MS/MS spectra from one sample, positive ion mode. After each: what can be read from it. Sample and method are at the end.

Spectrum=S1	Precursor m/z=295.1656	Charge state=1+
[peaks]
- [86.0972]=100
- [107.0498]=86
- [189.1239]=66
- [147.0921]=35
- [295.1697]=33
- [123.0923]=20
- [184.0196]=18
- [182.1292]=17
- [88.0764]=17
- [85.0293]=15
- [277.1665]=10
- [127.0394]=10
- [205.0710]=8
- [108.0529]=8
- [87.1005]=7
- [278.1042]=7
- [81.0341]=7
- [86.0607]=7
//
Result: C15H23N2O4+; most likely C15H22N2O4 as [M+H]+. No structure assigned. Class: Carboxylic acids and derivatives. Estimated probability 0.75. Retention time: 128 s.
Peaks: 81.0341 C5H5O+; 85.0293 C4H5O2+; 86.0607 C4H8NO+; 86.0972 C5H12N+; 88.0764 C4H10NO+; 107.0498 C7H7O+; 123.0923 C7H11N2+; 127.0394 C6H7O3+; 147.0921 C9H11N2+; 189.1239 C8H17N2O3+; 295.1697 C15H23N2O4+ (precursor)

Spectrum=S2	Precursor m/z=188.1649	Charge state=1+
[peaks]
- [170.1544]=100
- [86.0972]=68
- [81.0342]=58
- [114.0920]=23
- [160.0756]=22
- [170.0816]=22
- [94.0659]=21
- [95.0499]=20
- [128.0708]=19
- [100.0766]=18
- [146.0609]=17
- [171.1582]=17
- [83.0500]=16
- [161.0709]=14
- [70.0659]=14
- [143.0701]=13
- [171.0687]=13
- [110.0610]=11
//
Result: C10H22NO2+; most likely C10H21NO2 as [M+H]+. No structure assigned. Estimated probability 0.80. Retention time: 129 s.
Peaks: 70.0659 C4H8N+; 81.0342 C5H5O+; 83.0500 C5H7O+; 86.0972 C5H12N+; 94.0659 C6H8N+ (C4H14O2 lost); 95.0499 C6H7O+ (C4H15NO lost); 100.0766 C5H10NO+ (C5H12O lost); 114.0920 C6H12NO+ (C4H10O lost); 170.1544 C10H20NO+ (H2O lost)

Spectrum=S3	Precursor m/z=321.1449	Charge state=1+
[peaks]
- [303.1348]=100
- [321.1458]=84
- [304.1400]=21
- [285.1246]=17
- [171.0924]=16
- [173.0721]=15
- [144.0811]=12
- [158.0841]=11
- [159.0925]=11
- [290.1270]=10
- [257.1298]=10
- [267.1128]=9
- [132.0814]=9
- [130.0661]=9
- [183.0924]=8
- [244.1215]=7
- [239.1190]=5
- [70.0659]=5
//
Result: Ion formula probably C16H21N2O5+. This scan alone may not settle the call. Estimated probability 0.78. Retention time: 130 s.
Peaks: 70.0659 C4H8N+; 130.0661 C9H8N+; 132.0814 C9H10N+; 144.0811 C10H10N+; 158.0841 C10H10N2+•; 159.0925 C10H11N2+; 171.0924 C11H11N2+; 173.0721 C10H9N2O+; 183.0924 C12H11N2+; 239.1190 C15H15N2O+ (CH6O4 lost); 257.1298 C15H17N2O2+ (CH2O2 + H2O lost); 285.1246 C16H17N2O3+ (2 H2O lost); 303.1348 C16H19N2O4+ (H2O lost); 321.1458 C16H21N2O5+ (precursor)

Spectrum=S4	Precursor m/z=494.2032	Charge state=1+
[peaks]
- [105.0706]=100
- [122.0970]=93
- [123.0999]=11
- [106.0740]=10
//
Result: By mass alone: 122.0970 C8H12N+, 105.0706 C8H9+. Formula: undetermined. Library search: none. Retention time: 130 s.

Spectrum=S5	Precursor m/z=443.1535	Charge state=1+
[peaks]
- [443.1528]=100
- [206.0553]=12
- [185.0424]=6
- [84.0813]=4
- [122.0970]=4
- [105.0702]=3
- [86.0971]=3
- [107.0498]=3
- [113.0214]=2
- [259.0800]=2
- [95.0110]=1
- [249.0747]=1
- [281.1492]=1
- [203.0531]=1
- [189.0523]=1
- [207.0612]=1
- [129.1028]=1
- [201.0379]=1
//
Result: By mass alone: 129.1028 C6H13N2O+, 122.0970 C8H12N+, 107.0498 C7H7O+, 105.0702 C8H9+, 86.0971 C5H12N+, 84.0813 C5H10N+. Formula: undetermined. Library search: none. Retention time: 131 s.

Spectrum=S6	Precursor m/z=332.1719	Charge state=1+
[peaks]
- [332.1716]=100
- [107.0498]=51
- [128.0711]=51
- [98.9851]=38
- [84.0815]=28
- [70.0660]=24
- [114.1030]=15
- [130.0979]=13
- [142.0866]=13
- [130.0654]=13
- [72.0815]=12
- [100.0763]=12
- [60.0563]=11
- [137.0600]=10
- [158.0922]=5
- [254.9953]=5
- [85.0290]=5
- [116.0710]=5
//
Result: By mass alone: 142.0866 C7H12NO2+, 130.0979 C5H12N3O+, 130.0654 C9H8N+, 128.0711 C6H10NO2+, 116.0710 C5H10NO2+, 114.1030 C5H12N3+, 107.0498 C7H7O+, 100.0763 C5H10NO+, 85.0290 C4H5O2+, 84.0815 C5H10N+, 72.0815 C4H10N+, 70.0660 C4H8N+. Formula: undetermined. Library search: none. Retention time: 131 s.

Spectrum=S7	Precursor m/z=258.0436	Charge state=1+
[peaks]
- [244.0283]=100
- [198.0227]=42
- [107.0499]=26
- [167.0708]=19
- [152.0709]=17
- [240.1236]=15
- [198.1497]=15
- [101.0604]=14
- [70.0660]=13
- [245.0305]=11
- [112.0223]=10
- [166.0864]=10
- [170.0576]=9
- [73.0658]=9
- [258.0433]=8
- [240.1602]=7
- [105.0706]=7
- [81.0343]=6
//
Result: Mass differences fit C2H4O2 to 198.0227. Ranked ion formulas (unconfirmed): C10H12NO5S+ 0.75. Top candidate: [M+H]+ of C10H11NO5S. Under C10H12NO5S+: fragments: 244.0283 C9H10NO5S+, 198.0227 C8H8NO3S+, 167.0708 C9H11O3+, 166.0864 C9H12NO2+, 152.0709 C8H10NO2+, 112.0223 C5H6NS+, 107.0499 C7H7O+, 105.0706 C8H9+, 101.0604 C5H9O2+, 81.0343 C5H5O+, 73.0658 C4H9O+, 70.0660 C4H8N+. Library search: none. Retention time: 131 s.

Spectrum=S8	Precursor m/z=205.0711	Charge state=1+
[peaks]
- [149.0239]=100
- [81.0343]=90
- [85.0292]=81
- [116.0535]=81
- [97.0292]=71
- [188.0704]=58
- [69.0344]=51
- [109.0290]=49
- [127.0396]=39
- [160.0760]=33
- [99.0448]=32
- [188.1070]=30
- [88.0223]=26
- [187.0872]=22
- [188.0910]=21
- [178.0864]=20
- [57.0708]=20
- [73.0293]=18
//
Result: Composition C8H13O6+; not identified further. Retention time: 131 s.

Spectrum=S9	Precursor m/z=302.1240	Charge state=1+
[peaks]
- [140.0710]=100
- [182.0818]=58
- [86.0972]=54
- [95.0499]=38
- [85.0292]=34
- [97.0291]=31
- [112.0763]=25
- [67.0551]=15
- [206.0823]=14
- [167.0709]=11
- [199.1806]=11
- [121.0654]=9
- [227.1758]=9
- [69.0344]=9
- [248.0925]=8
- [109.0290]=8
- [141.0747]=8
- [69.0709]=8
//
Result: C13H20NO7+; most likely C13H19NO7 as [M+H]+. No structure assigned. Estimated probability 0.83. Retention time: 132 s.
Peaks: 67.0551 C5H7+; 69.0344 C4H5O+; 69.0709 C5H9+; 85.0292 C4H5O2+; 86.0972 C5H12N+; 95.0499 C6H7O+; 97.0291 C5H5O2+; 109.0290 C6H5O2+; 112.0763 C6H10NO+; 121.0654 C8H9O+; 140.0710 C7H10NO2+; 167.0709 C9H11O3+; 182.0818 C9H12NO3+; 206.0823 C11H12NO3+ (C2H8O4 lost); 248.0925 C13H14NO4+ (3 H2O lost)
Chance of each structure for C13H19NO7 [M+H]+: CCC1=C(C)C(=O)N(C2OC(CO)C(O)C(O)C2O)C1=O, p=21%; none of these, p=79%

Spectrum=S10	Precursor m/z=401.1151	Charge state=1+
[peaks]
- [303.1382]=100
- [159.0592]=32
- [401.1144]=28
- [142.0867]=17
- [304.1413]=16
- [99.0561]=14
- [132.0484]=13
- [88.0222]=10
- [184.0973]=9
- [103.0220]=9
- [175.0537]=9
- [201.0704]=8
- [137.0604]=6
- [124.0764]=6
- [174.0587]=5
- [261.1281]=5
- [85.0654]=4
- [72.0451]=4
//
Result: [M+H]+ of C13H25N2O8PS; a weak lead is S-acetylphosphopantotheine, CC(=O)SCCNC(=O)CCNC(=O)C(O)C(C)(C)COP(=O)(O)O or something close to it. Class: Carboxylic acids and derivatives. Estimated probability 0.53. Retention time: 132 s.
Peaks: 88.0222 C3H6NS+; 99.0561 C4H7N2O+; 103.0220 C4H7OS+; 124.0764 C7H10NO+; 132.0484 C5H10NOS+; 137.0604 C8H9O2+; 142.0867 C7H12NO2+; 159.0592 C6H11N2OS+; 174.0587 C7H12NO2S+; 184.0973 C9H14NO3+; 201.0704 C8H13N2O2S+; 261.1281 C11H21N2O3S+; 303.1382 C13H23N2O4S+ (H3PO4 lost); 401.1144 C13H26N2O8PS+ (precursor)
Chance of each structure for C13H25N2O8PS [M+H]+: S-acetylphosphopantotheine, CC(=O)SCCNC(=O)CCNC(=O)C(O)C(C)(C)COP(=O)(O)O, p=40%; none of these, p=60%

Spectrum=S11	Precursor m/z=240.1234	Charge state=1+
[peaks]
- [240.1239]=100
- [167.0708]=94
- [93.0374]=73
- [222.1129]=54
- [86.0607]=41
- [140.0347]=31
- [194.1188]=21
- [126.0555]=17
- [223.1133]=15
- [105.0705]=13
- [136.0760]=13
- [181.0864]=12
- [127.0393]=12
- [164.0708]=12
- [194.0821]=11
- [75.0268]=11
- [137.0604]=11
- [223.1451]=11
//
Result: C12H18NO4+; most likely C12H17NO4 as [M+H]+. No structure assigned. Estimated probability 0.84. Retention time: 132 s.
Peaks: 86.0607 C4H8NO+; 105.0705 C8H9+; 126.0555 C6H8NO2+; 127.0393 C6H7O3+; 136.0760 C8H10NO+; 137.0604 C8H9O2+; 140.0347 C6H6NO3+; 164.0708 C9H10NO2+ (C3H8O2 lost); 167.0708 C9H11O3+ (C3H7NO lost); 181.0864 C10H13O3+ (C2H5NO lost); 194.0821 C10H12NO3+ (C2H6O lost); 194.1188 C11H16NO2+ (CH2O2 lost); 222.1129 C12H16NO3+ (H2O lost); 240.1239 C12H18NO4+ (precursor)

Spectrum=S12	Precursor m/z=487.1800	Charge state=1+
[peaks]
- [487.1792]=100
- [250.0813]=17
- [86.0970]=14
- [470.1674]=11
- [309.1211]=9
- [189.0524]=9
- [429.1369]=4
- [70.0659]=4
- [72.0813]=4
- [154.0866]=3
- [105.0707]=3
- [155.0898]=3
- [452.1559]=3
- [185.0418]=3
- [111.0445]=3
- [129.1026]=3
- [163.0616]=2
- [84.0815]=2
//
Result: By mass alone: 129.1026 C6H13N2O+, 111.0445 C6H7O2+, 105.0707 C8H9+, 86.0970 C5H12N+, 84.0815 C5H10N+, 72.0813 C4H10N+, 70.0659 C4H8N+. Formula: undetermined. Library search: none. Retention time: 133 s.

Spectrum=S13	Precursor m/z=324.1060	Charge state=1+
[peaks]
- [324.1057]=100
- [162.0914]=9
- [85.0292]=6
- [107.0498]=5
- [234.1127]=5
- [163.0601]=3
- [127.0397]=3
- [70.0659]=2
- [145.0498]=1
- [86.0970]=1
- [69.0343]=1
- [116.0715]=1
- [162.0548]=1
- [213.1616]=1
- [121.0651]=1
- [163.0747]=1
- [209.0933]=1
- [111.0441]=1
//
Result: C13H19NNaO7+; most likely C13H19NO7 as [M+Na]+. No structure assigned. Another ion of the same compound would help confirm this. Estimated probability 0.80. Retention time: 133 s.
Peaks: 69.0343 C4H5O+; 70.0659 C4H8N+; 85.0292 C4H5O2+; 86.0970 C5H12N+; 107.0498 C7H7O+; 111.0441 C6H7O2+; 116.0715 C5H10NO2+; 121.0651 C8H9O+; 127.0397 C6H7O3+; 145.0498 C6H9O4+; 162.0914 C10H12NO+; 163.0601 C6H11O5+; 163.0747 C8H12NaO2+; 324.1057 C13H19NNaO7+ (precursor)

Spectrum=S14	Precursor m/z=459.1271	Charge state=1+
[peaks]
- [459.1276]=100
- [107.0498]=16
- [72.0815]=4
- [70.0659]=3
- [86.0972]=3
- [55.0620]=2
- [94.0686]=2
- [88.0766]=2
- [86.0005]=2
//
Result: By mass alone: 107.0498 C7H7O+, 88.0766 C4H10NO+, 86.0972 C5H12N+, 72.0815 C4H10N+, 70.0659 C4H8N+. Formula: undetermined. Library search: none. Retention time: 133 s.

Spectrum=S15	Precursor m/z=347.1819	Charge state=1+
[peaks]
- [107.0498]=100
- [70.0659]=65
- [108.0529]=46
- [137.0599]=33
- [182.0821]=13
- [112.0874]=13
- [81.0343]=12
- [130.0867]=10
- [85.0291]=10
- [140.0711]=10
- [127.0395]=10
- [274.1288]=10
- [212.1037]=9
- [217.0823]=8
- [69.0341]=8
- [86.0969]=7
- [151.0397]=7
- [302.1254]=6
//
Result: Ion formula probably C15H27N2O7+. Another ion of the same compound would help confirm this. Estimated probability 0.82. Retention time: 135 s.
Peaks: 69.0341 C4H5O+; 70.0659 C4H8N+; 81.0343 C5H5O+; 85.0291 C4H5O2+; 86.0969 C5H12N+; 107.0498 C7H7O+; 127.0395 C6H7O3+; 130.0867 C6H12NO2+; 137.0599 C8H9O2+; 140.0711 C7H10NO2+; 151.0397 C8H7O3+; 182.0821 C9H12NO3+; 217.0823 C8H13N2O5+; 302.1254 C13H20NO7+ (C2H7N lost)

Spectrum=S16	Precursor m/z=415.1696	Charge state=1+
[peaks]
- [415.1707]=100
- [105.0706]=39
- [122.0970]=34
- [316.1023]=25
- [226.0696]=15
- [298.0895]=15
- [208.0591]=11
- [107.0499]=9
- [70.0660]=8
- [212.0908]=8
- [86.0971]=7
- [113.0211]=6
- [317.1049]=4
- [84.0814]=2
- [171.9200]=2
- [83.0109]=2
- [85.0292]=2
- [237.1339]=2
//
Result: Mass differences fit C8H13NO5 to 212.0908. By mass alone: 122.0970 C8H12N+, 107.0499 C7H7O+, 105.0706 C8H9+, 86.0971 C5H12N+, 85.0292 C4H5O2+, 84.0814 C5H10N+, 70.0660 C4H8N+. Ranked ion formulas (unconfirmed): C16H28N2NaO9+ 0.16. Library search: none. Retention time: 135 s.

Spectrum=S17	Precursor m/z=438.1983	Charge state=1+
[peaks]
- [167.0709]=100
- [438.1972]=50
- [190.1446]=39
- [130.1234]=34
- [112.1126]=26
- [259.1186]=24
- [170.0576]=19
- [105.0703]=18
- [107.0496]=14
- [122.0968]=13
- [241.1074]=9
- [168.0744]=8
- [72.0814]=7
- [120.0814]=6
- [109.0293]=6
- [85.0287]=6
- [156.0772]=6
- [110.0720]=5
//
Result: Ion formula probably C18H32NO11+. Another ion of the same compound would help confirm this. Estimated probability 0.76. Retention time: 135 s.
Peaks: 72.0814 C4H10N+; 85.0287 C4H5O2+; 105.0703 C8H9+; 107.0496 C7H7O+; 109.0293 C6H5O2+; 112.1126 C7H14N+; 120.0814 C8H10N+; 122.0968 C8H12N+; 130.1234 C7H16NO+; 167.0709 C9H11O3+; 170.0576 C8H10O4+•; 190.1446 C9H20NO3+; 241.1074 C12H17O5+; 259.1186 C12H19O6+; 438.1972 C18H32NO11+ (precursor)

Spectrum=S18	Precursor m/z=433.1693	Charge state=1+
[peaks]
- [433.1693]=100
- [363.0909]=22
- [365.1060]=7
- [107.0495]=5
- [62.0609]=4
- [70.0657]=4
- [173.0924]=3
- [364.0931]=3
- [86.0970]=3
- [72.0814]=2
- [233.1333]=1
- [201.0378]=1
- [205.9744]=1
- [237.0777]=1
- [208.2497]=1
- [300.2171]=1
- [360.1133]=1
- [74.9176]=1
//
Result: By mass alone: 107.0495 C7H7O+, 86.0970 C5H12N+, 72.0814 C4H10N+, 70.0657 C4H8N+. Formula: undetermined. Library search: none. Retention time: 137 s.

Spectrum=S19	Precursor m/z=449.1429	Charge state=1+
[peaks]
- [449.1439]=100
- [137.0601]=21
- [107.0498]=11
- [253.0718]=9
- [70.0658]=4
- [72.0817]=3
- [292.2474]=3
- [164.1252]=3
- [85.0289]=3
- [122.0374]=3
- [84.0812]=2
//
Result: By mass alone: 107.0498 C7H7O+, 85.0289 C4H5O2+, 84.0812 C5H10N+, 70.0658 C4H8N+. Formula: undetermined. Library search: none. Retention time: 137 s.

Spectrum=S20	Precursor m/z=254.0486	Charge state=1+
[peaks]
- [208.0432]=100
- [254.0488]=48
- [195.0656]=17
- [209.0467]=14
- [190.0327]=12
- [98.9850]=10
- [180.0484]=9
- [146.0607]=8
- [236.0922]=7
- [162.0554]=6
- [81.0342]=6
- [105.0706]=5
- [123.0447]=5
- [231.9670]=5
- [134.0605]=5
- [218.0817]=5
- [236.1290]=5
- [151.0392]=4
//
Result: C11H12NO4S+; most likely C11H11NO4S as [M+H]+. No structure assigned. Estimated probability 0.78. Retention time: 138 s.
Peaks: 81.0342 C5H5O+; 105.0706 C8H9+; 123.0447 C7H7O2+; 134.0605 C8H8NO+; 146.0607 C9H8NO+; 151.0392 C8H7O3+; 162.0554 C9H8NO2+ (C2H4O2S lost); 180.0484 C9H10NOS+ (C2H2O3 lost); 190.0327 C10H8NOS+ (CH2O2 + H2O lost); 195.0656 C10H11O4+ (CHNS lost); 208.0432 C10H10NO2S+ (CH2O2 lost); 254.0488 C11H12NO4S+ (precursor)

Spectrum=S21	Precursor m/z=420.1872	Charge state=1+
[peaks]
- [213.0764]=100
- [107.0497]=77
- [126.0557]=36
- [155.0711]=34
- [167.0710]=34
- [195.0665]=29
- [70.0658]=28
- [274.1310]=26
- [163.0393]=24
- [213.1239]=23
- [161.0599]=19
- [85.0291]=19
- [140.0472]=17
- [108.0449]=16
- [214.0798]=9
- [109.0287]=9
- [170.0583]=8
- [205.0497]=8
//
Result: Ion formula probably C18H30NO10+. Estimated probability 0.83. Retention time: 139 s.
Peaks: 85.0291 C4H5O2+; 107.0497 C7H7O+; 109.0287 C6H5O2+; 140.0472 C7H8O3+•; 155.0711 C8H11O3+; 161.0599 C10H9O2+; 163.0393 C9H7O3+; 167.0710 C9H11O3+; 195.0665 C10H11O4+; 213.0764 C10H13O5+; 274.1310 C12H20NO6+

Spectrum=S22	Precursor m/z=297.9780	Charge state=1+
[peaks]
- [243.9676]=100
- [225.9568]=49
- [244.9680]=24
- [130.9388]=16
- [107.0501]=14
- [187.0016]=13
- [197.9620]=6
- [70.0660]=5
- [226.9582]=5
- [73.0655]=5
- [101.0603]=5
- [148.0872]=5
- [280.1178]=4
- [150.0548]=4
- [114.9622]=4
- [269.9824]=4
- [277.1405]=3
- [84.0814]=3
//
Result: By mass alone: 70.0660 C4H8N+. Formula: undetermined. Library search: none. Retention time: 139 s.

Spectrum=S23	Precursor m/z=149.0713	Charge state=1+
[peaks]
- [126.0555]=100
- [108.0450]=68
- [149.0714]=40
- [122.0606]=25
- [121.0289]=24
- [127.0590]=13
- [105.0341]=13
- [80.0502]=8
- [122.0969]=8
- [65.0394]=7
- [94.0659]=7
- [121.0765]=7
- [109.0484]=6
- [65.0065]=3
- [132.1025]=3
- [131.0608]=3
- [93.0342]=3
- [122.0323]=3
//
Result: Ion formula probably C8H9N2O+. Retention time: 140 s.

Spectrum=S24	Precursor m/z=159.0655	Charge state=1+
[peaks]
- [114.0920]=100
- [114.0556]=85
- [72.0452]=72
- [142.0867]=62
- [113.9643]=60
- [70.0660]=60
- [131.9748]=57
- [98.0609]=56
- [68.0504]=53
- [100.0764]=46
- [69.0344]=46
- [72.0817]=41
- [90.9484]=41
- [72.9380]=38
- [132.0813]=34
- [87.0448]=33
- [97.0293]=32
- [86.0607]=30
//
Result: By mass alone: 114.0556 C5H8NO2+, 98.0609 C5H8NO+, 97.0293 C5H5O2+, 87.0448 C4H7O2+, 86.0607 C4H8NO+, 69.0344 C4H5O+, 68.0504 C4H6N+. Formula: undetermined. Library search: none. Retention time: 140 s.

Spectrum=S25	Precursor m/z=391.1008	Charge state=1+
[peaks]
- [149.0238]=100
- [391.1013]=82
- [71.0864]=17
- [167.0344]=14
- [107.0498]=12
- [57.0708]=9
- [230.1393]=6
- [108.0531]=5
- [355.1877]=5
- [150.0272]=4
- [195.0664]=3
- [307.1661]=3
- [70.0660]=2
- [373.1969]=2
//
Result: By mass alone: 149.0238 C8H5O3+, 107.0498 C7H7O+, 71.0864 C5H11+. Formula: undetermined. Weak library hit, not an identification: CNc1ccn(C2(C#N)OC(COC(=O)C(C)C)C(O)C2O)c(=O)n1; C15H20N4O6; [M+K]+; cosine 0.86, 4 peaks. Retention time: 141 s.

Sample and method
Organism: Cyrtopodium glutiniferum
Acquired on: Q Exactive Plus
Preparation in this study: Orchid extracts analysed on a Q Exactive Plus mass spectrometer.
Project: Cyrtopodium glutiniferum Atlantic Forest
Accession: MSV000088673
